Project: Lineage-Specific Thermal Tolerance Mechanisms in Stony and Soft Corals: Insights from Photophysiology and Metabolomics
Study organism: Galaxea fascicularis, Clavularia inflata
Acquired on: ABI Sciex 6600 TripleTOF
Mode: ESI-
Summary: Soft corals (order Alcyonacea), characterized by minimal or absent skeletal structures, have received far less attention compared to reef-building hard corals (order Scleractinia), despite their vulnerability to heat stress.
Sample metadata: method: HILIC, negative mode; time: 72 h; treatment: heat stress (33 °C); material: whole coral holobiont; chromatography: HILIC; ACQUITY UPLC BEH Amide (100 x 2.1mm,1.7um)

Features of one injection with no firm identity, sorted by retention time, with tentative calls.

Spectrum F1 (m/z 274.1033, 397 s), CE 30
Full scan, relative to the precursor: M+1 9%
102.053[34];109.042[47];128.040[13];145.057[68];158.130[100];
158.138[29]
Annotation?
Ion formula C10H16N3O6-; adduct and structure open. This scan alone may not settle the call. Some main peaks are unassigned, so the spectrum may be mixed.

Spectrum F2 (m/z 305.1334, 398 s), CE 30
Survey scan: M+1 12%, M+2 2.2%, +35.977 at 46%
59.014[66] [C2H3O2-];99.044[31] [C5H7O2-];102.055[67] [C4H8NO2-];126.021[55] [C5H4NO3-];128.034[100] [C5H6NO3-];
146.045[26] [C5H8NO4-];186.038[35];187.109[39] [C8H15N2O3-];215.069[37] [C8H11N2O5-];231.096[60] [C9H15N2O5-]
Annotation?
C12H21N2O7-; most likely C10H18N2O5 as [M+CH3COO]-. No structure assigned. Another ion of the same compound would help confirm this.

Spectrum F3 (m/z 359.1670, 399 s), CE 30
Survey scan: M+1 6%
59.016[10];173.105[100] [C6H13N4O2-];201.134[36] [C8H17N4O2-];329.142[92]
Annotation?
C13H23N6O6-; most likely C13H24N6O6 as [M-H]-. No structure assigned. Likely class: Polypeptides. This scan alone may not settle the call.

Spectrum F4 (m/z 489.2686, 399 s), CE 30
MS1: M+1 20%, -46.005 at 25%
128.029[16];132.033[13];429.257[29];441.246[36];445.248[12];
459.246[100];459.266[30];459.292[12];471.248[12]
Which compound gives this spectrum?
Ion formula probably C20H37N6O8-. This scan alone may not settle the call.

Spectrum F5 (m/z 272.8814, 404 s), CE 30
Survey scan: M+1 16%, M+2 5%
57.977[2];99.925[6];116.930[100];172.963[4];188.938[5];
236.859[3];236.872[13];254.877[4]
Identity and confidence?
Reads as inorganic or metal-containing ion. This scan alone may not settle the call.

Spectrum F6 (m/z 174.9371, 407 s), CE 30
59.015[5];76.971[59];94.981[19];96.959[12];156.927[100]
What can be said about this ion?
Reads as inorganic or metal-containing ion.

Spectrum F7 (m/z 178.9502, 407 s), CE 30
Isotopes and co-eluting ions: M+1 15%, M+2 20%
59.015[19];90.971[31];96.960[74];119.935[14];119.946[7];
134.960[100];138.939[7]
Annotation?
Reads as inorganic or metal-containing ion.

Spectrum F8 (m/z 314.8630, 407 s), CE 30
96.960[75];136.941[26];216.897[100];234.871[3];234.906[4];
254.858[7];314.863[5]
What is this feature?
Reads as inorganic or metal-containing ion.

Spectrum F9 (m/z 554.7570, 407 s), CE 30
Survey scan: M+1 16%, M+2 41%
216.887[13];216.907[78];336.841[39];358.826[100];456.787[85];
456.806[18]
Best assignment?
Reads as inorganic or metal-containing ion.

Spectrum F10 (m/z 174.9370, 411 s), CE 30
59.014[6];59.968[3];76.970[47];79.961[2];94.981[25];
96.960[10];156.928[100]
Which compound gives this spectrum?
Reads as inorganic or metal-containing ion.

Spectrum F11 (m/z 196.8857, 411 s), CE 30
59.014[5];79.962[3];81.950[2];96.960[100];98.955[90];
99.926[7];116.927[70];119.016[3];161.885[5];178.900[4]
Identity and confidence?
Reads as inorganic or metal-containing ion.

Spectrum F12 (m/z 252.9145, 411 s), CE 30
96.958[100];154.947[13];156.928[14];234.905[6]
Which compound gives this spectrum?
Reads as inorganic or metal-containing ion.

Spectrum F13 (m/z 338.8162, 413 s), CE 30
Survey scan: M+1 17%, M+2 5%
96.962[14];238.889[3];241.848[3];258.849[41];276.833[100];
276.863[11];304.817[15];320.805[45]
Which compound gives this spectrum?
Reads as inorganic or metal-containing ion.

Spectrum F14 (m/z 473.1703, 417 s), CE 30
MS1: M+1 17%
59.015[23] [C2H3O2-];61.987[10];113.039[28] [C9H5-];123.057[22] [C6H7N2O-];131.044[8];
210.054[100];244.100[21];244.112[15] [C6H18N3O7-];428.823[27]
What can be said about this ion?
Ion formula C16H25N8O9-; adduct and structure open. This scan alone may not settle the call.

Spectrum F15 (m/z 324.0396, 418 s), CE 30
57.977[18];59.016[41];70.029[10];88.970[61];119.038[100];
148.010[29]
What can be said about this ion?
Losses from the precursor: C6H8O6 to 148.010. Low-mass fragments fit 70.029 C3H4NO-.

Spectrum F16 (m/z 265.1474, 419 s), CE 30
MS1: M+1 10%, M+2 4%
79.956[3];96.960[100] [HO4S-];138.931[2];180.945[3];265.146[49] [C12H25O4S- (precursor)]
What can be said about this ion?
C12H25O4S-; most likely C12H26O4S as [M-H]-. No structure assigned. Likely class: Organic sulfuric acids and derivatives.
Possible structures for C12H26O4S [M-H]- (probability): Dodecyl sulfate, CCCCCCCCCCCCOS(=O)(=O)O: 28%; dodecan-6-yl hydrogen sulfate, CCCCCCC(CCCCC)OS(=O)(=O)O: 5%; dodecan-5-yl hydrogen sulfate, CCCCCCCC(CCCC)OS(=O)(=O)O: 5%; 7-methylundecyl hydrogen sulfate, CCCCC(C)CCCCCCOS(=O)(=O)O: 3%; dodecan-4-yl hydrogen sulfate, CCCCCCCCC(CCC)OS(=O)(=O)O: 3%; not listed: 56%

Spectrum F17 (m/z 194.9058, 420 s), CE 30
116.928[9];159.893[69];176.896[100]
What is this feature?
Reads as inorganic or metal-containing ion.

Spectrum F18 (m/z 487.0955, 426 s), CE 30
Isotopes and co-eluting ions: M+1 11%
78.958[13] [O3P-];122.987[11];192.998[17];202.951[4];304.033[100];
383.994[25];428.018[49];428.043[11];428.065[3];487.093[7]
What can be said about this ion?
Tentatively Citicoline, C[N+](C)(C)CCOP(=O)(O)OP(=O)([O-])OCC1OC(n2ccc(N)nc2=O)C(O)C1O (C14H26N4O11P2, [M-H]-). Likely class: Pyrimidine nucleotides.
Possible structures for C14H26N4O11P2 [M-H]- (probability): Citicoline, C[N+](C)(C)CCOP(=O)(O)OP(=O)([O-])OCC1OC(n2ccc(N)nc2=O)C(O)C1O: 56%; not listed: 44%

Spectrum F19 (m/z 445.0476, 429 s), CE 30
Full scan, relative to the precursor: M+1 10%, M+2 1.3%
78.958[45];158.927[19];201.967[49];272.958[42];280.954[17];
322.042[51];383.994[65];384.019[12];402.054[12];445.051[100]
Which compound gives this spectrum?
Ion formula C11H19N4O11P2-; adduct and structure open.

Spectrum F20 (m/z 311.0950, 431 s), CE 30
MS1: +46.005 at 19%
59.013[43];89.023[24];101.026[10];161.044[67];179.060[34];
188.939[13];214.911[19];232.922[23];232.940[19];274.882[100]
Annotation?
Low-mass fragments fit 89.023 C3H5O3-, 59.013 C2H3O2-.

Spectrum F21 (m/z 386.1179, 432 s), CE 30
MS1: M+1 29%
61.990[4];84.045[2];128.035[100] [C5H6NO3-];239.067[15] [C10H11N2O5-]
Best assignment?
Ion formula probably C15H20N3O9-. This scan alone may not settle the call.

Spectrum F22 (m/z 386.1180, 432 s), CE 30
59.014[11] [C2H3O2-];61.988[10];61.992[3];128.035[100] [C5H6NO3-];239.064[27]
Identity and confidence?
Ion formula probably C15H20N3O9-. This scan alone may not settle the call.

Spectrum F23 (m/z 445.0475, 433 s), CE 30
78.960[50] [O3P-];158.924[38];201.965[78];264.914[26] [C2H3O11P2-];272.944[20];
272.960[46];322.040[32];384.015[65];428.227[25];445.054[100] [C11H19N4O11P2- (precursor)]
Best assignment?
Tentatively Cdp-ethanolamine, NCCOP(=O)(O)OP(=O)(O)OCC1OC(n2ccc(N)nc2=O)C(O)C1O (C11H20N4O11P2, [M-H]-).
Possible structures for C11H20N4O11P2 [M-H]- (probability): Cdp-ethanolamine, NCCOP(=O)(O)OP(=O)(O)OCC1OC(n2ccc(N)nc2=O)C(O)C1O: 57%; NCCOP(=O)(OCC1OC(n2ccc(N)nc2=O)C(O)C1O)OP(=O)(O)O: 6%; not listed: 37%

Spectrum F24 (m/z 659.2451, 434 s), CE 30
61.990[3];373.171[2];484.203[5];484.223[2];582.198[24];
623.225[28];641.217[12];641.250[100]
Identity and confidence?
C26H39N6O14-; most likely C26H40N6O14 as [M-H]-. No structure assigned.

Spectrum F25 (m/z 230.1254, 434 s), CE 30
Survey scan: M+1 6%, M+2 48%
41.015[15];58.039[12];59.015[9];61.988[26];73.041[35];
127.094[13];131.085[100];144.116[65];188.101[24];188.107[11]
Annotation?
Ion formula probably C8H16N5O3-. This scan alone may not settle the call. Some main peaks are unassigned, so the spectrum may be mixed.

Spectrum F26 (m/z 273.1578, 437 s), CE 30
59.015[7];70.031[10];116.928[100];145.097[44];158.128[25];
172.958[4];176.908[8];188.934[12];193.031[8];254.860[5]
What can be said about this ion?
Low-mass fragments fit 158.128 C7H16N3O-, 70.031 C3H4NO-, 59.015 C2H3O2-. The spectrum may be mixed.

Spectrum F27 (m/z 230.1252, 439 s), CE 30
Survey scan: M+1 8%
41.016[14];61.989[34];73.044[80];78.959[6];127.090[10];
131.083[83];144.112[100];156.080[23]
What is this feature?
Ion formula probably C8H16N5O3-. This scan alone may not settle the call. Some main peaks are unassigned, so the spectrum may be mixed.

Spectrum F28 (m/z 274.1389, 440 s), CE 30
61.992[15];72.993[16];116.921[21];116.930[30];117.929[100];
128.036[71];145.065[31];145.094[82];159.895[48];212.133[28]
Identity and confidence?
Low-mass fragments fit 72.993 C2HO3-. The spectrum may be mixed.

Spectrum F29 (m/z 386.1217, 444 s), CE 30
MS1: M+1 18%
61.987[10];128.035[100] [C5H6NO3-];239.070[21]
What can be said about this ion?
Ion formula probably C15H20N3O9-. This scan alone may not settle the call.

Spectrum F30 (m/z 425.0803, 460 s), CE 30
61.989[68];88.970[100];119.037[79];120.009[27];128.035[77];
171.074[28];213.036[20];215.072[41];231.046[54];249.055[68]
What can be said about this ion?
Formula candidates: C13H21N4O8S2-, score 0.10. The spectrum may be mixed.

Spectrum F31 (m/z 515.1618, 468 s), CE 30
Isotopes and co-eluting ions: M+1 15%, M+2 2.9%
128.036[70] [C5H6NO3-];239.067[61] [C10H11N2O5-];257.077[3] [C10H13N2O6-];306.108[2];350.108[2];
368.110[2];386.118[4] [C15H20N3O9-];453.167[2];497.148[20] [C20H25N4O11-];515.162[100] [C20H27N4O12- (precursor)]
Annotation?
C20H27N4O12-; most likely C20H28N4O12 as [M-H]-. No structure assigned.
Possible structures for C20H28N4O12 [M-H]- (probability): O=C(O)CCC(NC(=O)C(CCC(=O)O)NC(=O)C(CCC(=O)O)NC(=O)C1CCC(=O)N1)C(=O)O (in silico): 13%; O=C(O)CCC1NC(=O)C(CCC(=O)O)NC(=O)C(CCC(=O)O)NC(=O)C(CCC(=O)O)NC1=O (in silico): 7%; not listed: 80%

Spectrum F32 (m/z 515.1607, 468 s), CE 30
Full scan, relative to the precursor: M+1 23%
128.035[70] [C5H6NO3-];239.066[70] [C10H11N2O5-];257.080[2];350.095[2];368.112[2];
479.136[3];497.152[23] [C20H25N4O11-];515.161[100] [C20H27N4O12- (precursor)]
What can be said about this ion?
C20H27N4O12-; most likely C20H28N4O12 as [M-H]-. No structure assigned.
Possible structures for C20H28N4O12 [M-H]- (probability): O=C(O)CCC(NC(=O)C(CCC(=O)O)NC(=O)C(CCC(=O)O)NC(=O)C1CCC(=O)N1)C(=O)O (in silico): 13%; O=C(O)CCC1NC(=O)C(CCC(=O)O)NC(=O)C(CCC(=O)O)NC(=O)C(CCC(=O)O)NC1=O (in silico): 7%; not listed: 80%

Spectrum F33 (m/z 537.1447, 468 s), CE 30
128.036[4] [C5H6NO3-];279.056[38];390.071[6];390.093[4];408.102[13] [C15H19N3NaO9-];
457.126[5];475.132[8];501.098[6];519.121[31];537.138[100]
Best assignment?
C20H26N4NaO12-; most likely C20H28N4O12 as [M+Na-2H]-. No structure assigned. Another ion of the same compound would help confirm this.

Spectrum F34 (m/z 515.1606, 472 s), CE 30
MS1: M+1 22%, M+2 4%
128.035[68] [C5H6NO3-];239.067[63] [C10H11N2O5-];257.076[2];306.111[2];350.100[1];
368.109[2];386.116[3];479.142[3] [C20H23N4O10-];497.153[28] [C20H25N4O11-];515.165[100] [C20H27N4O12- (precursor)]
Best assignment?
C20H27N4O12-; most likely C20H28N4O12 as [M-H]-. No structure assigned.
Possible structures for C20H28N4O12 [M-H]- (probability): O=C(O)CCC(NC(=O)C(CCC(=O)O)NC(=O)C(CCC(=O)O)NC(=O)C1CCC(=O)N1)C(=O)O (in silico): 13%; O=C(O)CCC1NC(=O)C(CCC(=O)O)NC(=O)C(CCC(=O)O)NC(=O)C(CCC(=O)O)NC1=O (in silico): 7%; not listed: 80%
